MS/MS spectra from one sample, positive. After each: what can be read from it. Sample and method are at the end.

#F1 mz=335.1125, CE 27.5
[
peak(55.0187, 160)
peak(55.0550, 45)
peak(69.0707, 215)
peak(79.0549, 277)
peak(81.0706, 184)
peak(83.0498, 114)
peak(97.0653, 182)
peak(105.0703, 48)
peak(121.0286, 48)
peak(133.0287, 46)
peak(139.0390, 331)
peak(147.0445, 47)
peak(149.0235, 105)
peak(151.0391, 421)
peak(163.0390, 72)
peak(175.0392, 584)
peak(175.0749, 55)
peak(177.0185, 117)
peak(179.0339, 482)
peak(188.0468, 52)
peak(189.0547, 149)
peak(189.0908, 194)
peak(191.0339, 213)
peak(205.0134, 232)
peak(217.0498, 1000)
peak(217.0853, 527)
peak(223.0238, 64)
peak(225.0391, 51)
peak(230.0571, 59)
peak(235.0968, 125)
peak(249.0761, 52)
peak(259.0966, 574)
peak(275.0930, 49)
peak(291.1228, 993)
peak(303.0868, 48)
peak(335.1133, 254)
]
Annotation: Ion formula probably C17H19O7+.

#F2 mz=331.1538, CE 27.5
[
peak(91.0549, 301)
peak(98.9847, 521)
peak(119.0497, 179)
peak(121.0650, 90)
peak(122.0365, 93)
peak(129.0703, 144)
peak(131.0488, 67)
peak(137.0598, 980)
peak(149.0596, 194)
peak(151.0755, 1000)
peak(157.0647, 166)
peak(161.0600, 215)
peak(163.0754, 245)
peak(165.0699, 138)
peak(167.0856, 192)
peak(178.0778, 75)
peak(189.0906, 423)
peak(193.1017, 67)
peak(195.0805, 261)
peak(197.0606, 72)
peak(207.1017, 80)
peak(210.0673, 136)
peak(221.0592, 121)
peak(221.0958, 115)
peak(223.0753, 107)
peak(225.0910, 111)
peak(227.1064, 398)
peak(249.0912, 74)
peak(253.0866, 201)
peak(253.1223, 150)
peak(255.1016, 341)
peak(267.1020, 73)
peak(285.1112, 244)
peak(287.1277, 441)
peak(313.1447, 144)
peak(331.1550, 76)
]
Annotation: Fragments: 287.1277 C17H19O4+, 255.1016 C16H15O3+, 227.1064 C15H15O2+, 189.0906 C12H13O2+, 151.0755 C9H11O2+, 137.0598 C8H9O2+. C19H23O5+; most likely C19H22O5 as [M+H]+. No structure assigned.

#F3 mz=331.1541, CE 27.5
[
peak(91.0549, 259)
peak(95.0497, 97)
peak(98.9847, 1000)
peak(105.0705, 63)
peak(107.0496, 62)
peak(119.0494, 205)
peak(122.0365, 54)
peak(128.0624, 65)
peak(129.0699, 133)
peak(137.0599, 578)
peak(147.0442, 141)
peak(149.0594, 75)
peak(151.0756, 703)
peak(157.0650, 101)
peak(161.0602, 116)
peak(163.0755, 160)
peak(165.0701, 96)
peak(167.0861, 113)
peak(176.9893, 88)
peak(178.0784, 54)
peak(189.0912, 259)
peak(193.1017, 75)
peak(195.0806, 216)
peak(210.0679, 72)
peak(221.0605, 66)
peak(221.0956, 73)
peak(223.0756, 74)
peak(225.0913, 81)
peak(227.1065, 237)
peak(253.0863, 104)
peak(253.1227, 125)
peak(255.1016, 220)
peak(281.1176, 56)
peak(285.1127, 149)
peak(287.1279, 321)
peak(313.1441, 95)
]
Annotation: Fragments: 287.1279 C17H19O4+, 227.1065 C15H15O2+, 189.0912 C12H13O2+, 151.0756 C9H11O2+, 137.0599 C8H9O2+, 91.0549 C7H7+. C19H23O5+; most likely C19H22O5 as [M+H]+. No structure assigned.

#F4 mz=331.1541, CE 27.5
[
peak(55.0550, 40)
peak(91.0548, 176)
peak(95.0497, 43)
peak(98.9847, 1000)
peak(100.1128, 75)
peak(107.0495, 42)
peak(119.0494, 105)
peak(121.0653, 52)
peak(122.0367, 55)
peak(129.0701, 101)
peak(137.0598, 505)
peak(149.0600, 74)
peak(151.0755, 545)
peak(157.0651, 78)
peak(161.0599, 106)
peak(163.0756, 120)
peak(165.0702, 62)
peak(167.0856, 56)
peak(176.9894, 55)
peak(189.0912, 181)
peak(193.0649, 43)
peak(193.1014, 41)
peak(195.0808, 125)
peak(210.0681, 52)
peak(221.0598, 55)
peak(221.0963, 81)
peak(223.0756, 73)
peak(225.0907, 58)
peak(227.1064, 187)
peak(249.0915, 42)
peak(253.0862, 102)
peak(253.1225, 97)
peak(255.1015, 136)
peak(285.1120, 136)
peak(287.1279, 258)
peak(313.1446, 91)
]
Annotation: Fragments: 287.1279 C17H19O4+, 227.1064 C15H15O2+, 151.0755 C9H11O2+, 137.0598 C8H9O2+. C19H23O5+; most likely C19H22O5 as [M+H]+. No structure assigned.

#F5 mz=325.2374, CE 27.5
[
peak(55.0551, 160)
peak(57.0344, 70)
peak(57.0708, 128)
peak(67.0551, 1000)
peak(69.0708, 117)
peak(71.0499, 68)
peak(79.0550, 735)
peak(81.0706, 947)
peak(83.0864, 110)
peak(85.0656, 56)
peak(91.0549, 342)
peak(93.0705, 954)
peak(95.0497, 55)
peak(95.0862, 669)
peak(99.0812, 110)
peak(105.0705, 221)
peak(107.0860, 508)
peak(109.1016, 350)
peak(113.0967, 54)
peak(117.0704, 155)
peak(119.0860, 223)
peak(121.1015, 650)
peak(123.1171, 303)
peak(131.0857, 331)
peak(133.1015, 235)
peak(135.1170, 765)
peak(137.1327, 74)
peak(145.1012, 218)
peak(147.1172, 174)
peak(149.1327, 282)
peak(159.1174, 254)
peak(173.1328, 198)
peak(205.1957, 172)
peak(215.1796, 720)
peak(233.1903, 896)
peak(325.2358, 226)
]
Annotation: Fragments: 233.1903 C16H25O+, 135.1170 C10H15+, 93.0705 C7H9+, 81.0706 C6H9+, 79.0550 C6H7+, 67.0551 C5H7+. Likely the lipid MG 16:3 (C19H32O4, [M+H]+).

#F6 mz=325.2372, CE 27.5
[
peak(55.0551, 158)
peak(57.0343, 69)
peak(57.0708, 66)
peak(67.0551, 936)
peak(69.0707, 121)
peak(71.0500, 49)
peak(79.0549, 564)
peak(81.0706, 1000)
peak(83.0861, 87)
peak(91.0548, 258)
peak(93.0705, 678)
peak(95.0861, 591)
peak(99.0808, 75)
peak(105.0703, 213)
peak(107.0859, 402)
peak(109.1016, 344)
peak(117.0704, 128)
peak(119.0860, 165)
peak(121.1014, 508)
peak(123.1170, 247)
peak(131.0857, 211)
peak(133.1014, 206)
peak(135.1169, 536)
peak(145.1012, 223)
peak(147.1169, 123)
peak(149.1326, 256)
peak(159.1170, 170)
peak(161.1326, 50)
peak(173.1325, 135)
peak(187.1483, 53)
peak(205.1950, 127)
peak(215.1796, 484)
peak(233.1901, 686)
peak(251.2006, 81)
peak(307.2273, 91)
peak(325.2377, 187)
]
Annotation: Likely the lipid MG 16:3 (C19H32O4, [M+H]+).

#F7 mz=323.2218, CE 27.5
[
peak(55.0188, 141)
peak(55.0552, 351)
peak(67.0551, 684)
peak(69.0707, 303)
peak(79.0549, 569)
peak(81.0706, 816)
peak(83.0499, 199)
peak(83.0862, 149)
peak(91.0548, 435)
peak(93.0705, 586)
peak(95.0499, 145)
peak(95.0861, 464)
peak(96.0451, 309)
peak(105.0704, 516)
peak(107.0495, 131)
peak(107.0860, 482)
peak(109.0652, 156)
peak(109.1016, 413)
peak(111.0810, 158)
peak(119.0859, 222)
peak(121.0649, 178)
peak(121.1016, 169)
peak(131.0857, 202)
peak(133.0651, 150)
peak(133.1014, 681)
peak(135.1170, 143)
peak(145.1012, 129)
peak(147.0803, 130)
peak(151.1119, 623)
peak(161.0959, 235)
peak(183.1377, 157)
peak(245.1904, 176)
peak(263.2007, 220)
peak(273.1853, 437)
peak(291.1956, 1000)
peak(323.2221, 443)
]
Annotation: Fragments: 291.1956 C18H27O3+, 133.1014 C10H13+, 81.0706 C6H9+, 67.0551 C5H7+. A weak lead: FA 18:4;O2 methyl ester, C19H30O4, [M+H]+.

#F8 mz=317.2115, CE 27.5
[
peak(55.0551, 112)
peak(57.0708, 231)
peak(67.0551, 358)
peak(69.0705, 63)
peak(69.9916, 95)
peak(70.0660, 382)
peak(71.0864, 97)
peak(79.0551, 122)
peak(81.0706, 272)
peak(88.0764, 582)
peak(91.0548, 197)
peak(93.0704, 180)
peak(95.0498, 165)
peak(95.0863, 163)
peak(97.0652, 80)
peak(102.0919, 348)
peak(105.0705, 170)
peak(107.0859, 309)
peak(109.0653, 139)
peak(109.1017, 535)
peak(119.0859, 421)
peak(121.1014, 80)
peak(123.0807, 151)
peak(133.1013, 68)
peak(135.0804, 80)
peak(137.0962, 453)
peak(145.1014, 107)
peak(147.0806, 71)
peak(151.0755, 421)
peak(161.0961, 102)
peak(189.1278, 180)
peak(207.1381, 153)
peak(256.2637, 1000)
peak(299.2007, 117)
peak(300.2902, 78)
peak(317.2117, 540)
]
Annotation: Losses from the precursor: H2O to 299.2007. By mass alone: 137.0962 C9H13O+, 119.0859 C9H11+, 109.1017 C8H13+, 107.0859 C8H11+, 102.0919 C5H12NO+, 93.0704 C7H9+, 91.0548 C7H7+, 88.0764 C4H10NO+. Commonly read as 91.0548 (benzyl or tropylium), though other structures fit.

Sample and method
Species named by the depositors: Adiantum capillus-veneris
Instrument: Q Exactive
Study: Reference metabolome of Adiantum capillus-veneris, several tissues, redundant spectra removed
